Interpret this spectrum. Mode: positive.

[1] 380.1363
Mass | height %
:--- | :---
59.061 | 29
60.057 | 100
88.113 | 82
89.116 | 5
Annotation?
Fragments with one fitting formula: 88.113 C5H14N+, 59.061 C2H7N2+. Tentative formulas, best first: C19H18N5O4+ 0.30. RT 1.6 min.

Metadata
Organism: Homo sapiens
MS platform: Q-Exactive
Preparation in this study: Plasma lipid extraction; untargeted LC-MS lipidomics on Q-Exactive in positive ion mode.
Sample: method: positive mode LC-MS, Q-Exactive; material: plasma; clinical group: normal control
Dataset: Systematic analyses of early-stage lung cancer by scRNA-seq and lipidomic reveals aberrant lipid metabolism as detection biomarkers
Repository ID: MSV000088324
